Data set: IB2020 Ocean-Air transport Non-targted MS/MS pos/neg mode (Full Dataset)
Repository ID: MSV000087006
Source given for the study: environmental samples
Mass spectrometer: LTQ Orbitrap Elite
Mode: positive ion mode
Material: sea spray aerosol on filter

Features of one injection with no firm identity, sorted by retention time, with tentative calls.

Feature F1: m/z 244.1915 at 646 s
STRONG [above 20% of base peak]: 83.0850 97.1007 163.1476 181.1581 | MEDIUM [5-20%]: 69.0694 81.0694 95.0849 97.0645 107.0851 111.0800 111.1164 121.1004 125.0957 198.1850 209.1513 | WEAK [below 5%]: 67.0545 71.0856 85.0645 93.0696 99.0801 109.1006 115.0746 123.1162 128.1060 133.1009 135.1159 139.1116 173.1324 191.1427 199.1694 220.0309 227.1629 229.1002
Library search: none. Formula: undetermined. Mass differences fit CH2O2 to 198.1850. Fragments with one fitting formula: 125.0957 C8H13O+, 111.1164 C8H15+, 111.0800 C7H11O+, 97.1007 C7H13+, 97.0645 C6H9O+, 95.0849 C7H11+, 83.0850 C6H11+, 81.0694 C6H9+, 69.0694 C5H9+.

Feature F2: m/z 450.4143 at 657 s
STRONG [above 20% of base peak]: 85.1009 [C6H13+] 87.0436 [C4H7O2+] 89.0590 95.0846 [C7H11+] 123.1157 [C9H15+] 125.0950 [C8H13O+] 137.1310 151.0955 [C6H15O4+] 215.0638 338.2473 408.3240 450.4159 [precursor] | MEDIUM [5-20%]: 62.0568 62.8853 69.9843 85.0642 [C5H9O+] 93.9319 111.1161 [C8H15+] 121.1012 [C9H13+] 133.0850 164.8877 175.1467 [C13H19+] 177.0275 178.0150 189.1621 211.0683 269.2479 340.1724 432.0010
Tentative composition C25H56NO5+. Another ion of the same compound would help confirm this.

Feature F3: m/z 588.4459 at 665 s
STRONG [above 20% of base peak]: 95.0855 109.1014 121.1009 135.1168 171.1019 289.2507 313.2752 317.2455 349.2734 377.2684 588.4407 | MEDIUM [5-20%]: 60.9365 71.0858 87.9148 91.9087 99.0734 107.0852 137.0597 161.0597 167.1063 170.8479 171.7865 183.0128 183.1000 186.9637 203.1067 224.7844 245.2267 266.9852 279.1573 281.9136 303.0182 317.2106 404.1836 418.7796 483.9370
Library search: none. Formula: undetermined. Fragments with one fitting formula: 167.1063 C10H15O2+, 137.0597 C8H9O2+, 135.1168 C10H15+, 121.1009 C9H13+, 107.0852 C8H11+, 95.0855 C7H11+.

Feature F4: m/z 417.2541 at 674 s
STRONG [above 20% of base peak]: 305.1292 [C17H22O3P+] 361.1913 [C21H30O3P+] | MEDIUM [5-20%]: 417.2486 | WEAK [below 5%]: 81.0694 95.0846 109.0999 123.1159 249.0651 327.1754 399.3223
Likely formula C25H37O3P ([M+H]+, ion C25H38O3P+).
Chance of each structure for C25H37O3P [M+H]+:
CC(C)(C)c1ccc(OP(C)(=O)Oc2ccc(C(C)(C)C)cc2C(C)(C)C)cc1 (in silico) 8%
Cc1ccc(OP(O)Oc2ccc(C(C)(C)C)cc2C(C)(C)C)c(C(C)(C)C)c1 5%
Cc1cc(C(C)(C)C)ccc1OP(O)Oc1ccc(C(C)(C)C)cc1C(C)(C)C 4%
other 83%

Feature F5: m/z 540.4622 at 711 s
STRONG [above 20% of base peak]: 313.2733 [C19H37O3+] | MEDIUM [5-20%]: 89.0593 133.0856 210.1843 [C13H24NO+] 256.2637 [C16H34NO+] | WEAK [below 5%]: 95.0853 109.1010 175.1479 177.1122 193.1585 228.1947 [C13H26NO2+] 284.2968 311.2956 327.2018 521.6992
Tentative composition C32H62NO5+. A better scan would help confirm this.

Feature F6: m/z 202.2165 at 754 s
STRONG [above 20% of base peak]: 142.1588 [C9H20N+] 202.2162 [precursor] | WEAK [below 5%]: 146.1532 [C8H20NO+] 184.2055 [C12H26N+]
Likely formula C12H27NO ([M+H]+, ion C12H28NO+).

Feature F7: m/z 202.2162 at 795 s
STRONG [above 20% of base peak]: 142.1588 [C9H20N+] 202.2162 [precursor] | WEAK [below 5%]: 146.1543 [C8H20NO+] 184.2061 [C12H26N+]
Likely formula C12H27NO ([M+H]+, ion C12H28NO+).

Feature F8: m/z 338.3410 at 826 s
STRONG [above 20% of base peak]: 97.1009 [C7H13+] 303.3028 321.3143 [C22H41O+] 338.3405 [precursor] | MEDIUM [5-20%]: 69.0698 [C5H9+] 81.0695 [C6H9+] 83.0851 [C6H11+] 85.1008 [C6H13+] 93.9345 95.0851 [C7H11+] 100.0747 [C5H10NO+] 109.1005 [C8H13+] 111.1160 [C8H15+] 114.0904 [C6H12NO+] 121.1007 [C9H13+] 123.1160 [C9H15+] 125.0960 [C8H13O+] 125.1316 [C9H17+] 128.1059 [C7H14NO+] 135.1164 [C10H15+] 139.1107 [C9H15O+] 142.1212 149.1313 [C11H17+] 151.1473 [C11H19+] 153.1259 156.1367 163.1471 [C12H19+] 167.1420 [C11H19O+] 170.1527 [C10H20NO+] 212.2000 [C13H26NO+] 226.2149 | WEAK [below 5%]: 107.0844 [C8H11+] 111.0800 [C7H11O+] 136.0606 185.0300 269.0273
Composition C22H44NO+; not identified further.

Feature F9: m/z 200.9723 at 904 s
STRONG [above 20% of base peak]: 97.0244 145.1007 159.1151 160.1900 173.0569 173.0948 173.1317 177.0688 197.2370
Reads as inorganic or metal-containing ion. A better scan would help confirm this.
